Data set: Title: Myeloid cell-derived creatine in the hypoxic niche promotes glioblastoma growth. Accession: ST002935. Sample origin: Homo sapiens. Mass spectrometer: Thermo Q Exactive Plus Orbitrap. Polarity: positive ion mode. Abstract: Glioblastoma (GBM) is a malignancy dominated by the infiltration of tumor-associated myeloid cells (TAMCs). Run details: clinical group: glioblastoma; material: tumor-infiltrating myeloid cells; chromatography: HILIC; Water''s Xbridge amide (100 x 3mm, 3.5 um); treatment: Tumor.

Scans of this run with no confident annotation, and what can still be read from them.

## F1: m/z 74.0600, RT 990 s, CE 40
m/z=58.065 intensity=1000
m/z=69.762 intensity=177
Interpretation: Composition C3H8NO+; not identified further. This scan alone may not settle the call.

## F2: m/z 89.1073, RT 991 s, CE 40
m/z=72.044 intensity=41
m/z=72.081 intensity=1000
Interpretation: [M+H]+ of C4H12N2; a weak lead is Putrescine, NCCCCN or something close to it. (p = 0.62).
Peak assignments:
  m/z 72.081 C4H10N+ (NH3 lost)
Possible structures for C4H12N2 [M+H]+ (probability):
  0.46 Putrescine, NCCCCN
  0.54 not listed

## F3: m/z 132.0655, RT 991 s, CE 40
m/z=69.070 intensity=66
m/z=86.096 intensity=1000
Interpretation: Tentative composition C5H10NO3+. The call may need more than this one scan. Much of the strong signal is not assigned to this ion. The spectrum may be mixed.

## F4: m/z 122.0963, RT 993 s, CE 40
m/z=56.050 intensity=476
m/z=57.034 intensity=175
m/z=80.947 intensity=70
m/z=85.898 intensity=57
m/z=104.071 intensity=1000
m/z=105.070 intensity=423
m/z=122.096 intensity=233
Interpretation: Composition C8H12N+; not identified further. The spectrum may be mixed.

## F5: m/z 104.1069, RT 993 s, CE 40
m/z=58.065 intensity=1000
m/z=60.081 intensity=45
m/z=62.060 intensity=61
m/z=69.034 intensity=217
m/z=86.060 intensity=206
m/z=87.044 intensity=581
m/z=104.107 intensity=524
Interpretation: Likely Choline, C[N+](C)(C)CCO or a close isomer (C5H14NO, [M]+). The spectrum may be mixed.

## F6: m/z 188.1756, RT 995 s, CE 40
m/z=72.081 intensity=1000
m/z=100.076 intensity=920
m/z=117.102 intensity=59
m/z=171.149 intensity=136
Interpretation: Likely N8-Acetylspermidine, CC(=O)NCCCCNCCCN or a close isomer (C9H21N3O, [M+H]+). (p = 0.71).
Peak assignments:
  m/z 171.149 C9H19N2O+ (NH3 lost)
  m/z 117.102 C5H13N2O+ (C4H9N lost)
  m/z 100.076 C5H10NO+ (C4H12N2 lost)
  m/z 72.081 C4H10N+
Possible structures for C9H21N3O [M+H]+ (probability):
  0.30 N1-Acetylspermidine, CC(=O)NCCCNCCCCN
  0.06 N8-Acetylspermidine, CC(=O)NCCCCNCCCN
  0.64 not listed

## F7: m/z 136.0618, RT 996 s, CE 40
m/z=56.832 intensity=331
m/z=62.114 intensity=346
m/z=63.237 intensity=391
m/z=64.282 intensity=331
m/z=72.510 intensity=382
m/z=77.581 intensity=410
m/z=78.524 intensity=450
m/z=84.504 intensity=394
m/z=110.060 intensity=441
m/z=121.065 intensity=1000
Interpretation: Composition C5H6N5+; not identified further. This scan alone may not settle the call. Much of the strong signal is not assigned to this ion.

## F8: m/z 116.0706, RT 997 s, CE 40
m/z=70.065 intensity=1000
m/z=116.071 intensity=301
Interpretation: [M+H]+ of C5H9NO2: Proline, O=C(O)C1CCCN1. This scan alone may not settle the call. (p = 0.90).
Peak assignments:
  m/z 116.071 precursor
  m/z 70.065 C4H8N+ pyrrolinium (proline/pyrrolidine immonium)
Possible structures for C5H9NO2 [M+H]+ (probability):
  0.90 Proline, O=C(O)C1CCCN1
  0.10 not listed

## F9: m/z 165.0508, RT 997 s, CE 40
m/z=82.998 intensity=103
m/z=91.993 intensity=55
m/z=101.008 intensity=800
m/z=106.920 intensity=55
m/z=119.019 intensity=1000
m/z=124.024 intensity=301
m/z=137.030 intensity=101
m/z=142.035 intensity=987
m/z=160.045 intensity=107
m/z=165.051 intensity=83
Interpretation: Probably not a sample metabolite as such: magnesium adduct ion, MgC6H9N2O2+. (p = 0.94)

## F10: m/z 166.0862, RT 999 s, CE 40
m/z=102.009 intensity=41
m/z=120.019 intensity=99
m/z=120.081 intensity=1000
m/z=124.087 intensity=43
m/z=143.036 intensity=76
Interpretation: Likely Phenylalanine, NC(Cc1ccccc1)C(=O)O or a close isomer (C9H11NO2, [M+H]+). (p = 0.71) The spectrum may be mixed.
Peak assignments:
  m/z 120.081 C8H10N+ (CH2O2 lost)
Possible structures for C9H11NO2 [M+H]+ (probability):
  0.45 Phenylalanine, NC(Cc1ccccc1)C(=O)O
  0.55 not listed

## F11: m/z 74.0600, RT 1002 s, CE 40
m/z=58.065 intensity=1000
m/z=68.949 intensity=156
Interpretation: Composition C3H8NO+; not identified further. This scan alone may not settle the call.

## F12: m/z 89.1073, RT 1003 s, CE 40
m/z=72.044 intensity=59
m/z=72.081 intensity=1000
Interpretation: Likely formula C4H12N2 ([M+H]+, ion C4H13N2+). (p = 0.75).
Peak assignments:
  m/z 72.081 C4H10N+ (NH3 lost)
Possible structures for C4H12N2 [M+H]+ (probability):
  0.16 Putrescine, NCCCCN
  0.04 1,1-Dimethylethylenediamine, CN(C)CCN
  0.04 N'-methylpropane-1,3-diamine, CNCCCN
  0.03 N-Ethylethylenediamine, CCNCCN
  0.73 not listed

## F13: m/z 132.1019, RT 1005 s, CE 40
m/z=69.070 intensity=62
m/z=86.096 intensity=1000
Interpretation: [M+H]+ of C6H13NO2; a weak lead is Isoleucine, CCC(C)C(N)C(=O)O or something close to it. Likely class: Carboxylic acids and derivatives. (p = 0.53).
Peak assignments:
  m/z 86.096 C5H12N+ (CH2O2 lost)
  m/z 69.070 C5H9+ (CH5NO2 lost)
Possible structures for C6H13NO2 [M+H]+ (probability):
  0.53 Isoleucine, CCC(C)C(N)C(=O)O
  0.09 Leucine, CC(C)CC(N)C(=O)O
  0.03 Norleucine, CCCCC(N)C(=O)O
  0.35 not listed

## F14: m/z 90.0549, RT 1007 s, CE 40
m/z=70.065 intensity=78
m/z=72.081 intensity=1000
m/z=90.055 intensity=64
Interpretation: Tentative composition C3H8NO2+. Much of the strong signal is not assigned to this ion.

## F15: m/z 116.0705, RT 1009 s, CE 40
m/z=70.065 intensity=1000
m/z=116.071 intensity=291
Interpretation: [M+H]+ of C5H9NO2: Proline, O=C(O)C1CCCN1. This scan alone may not settle the call. (p = 0.90).
Peak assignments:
  m/z 116.071 precursor
  m/z 70.065 C4H8N+ pyrrolinium (proline/pyrrolidine immonium)
Possible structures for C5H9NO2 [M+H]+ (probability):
  0.90 Proline, O=C(O)C1CCCN1
  0.10 not listed
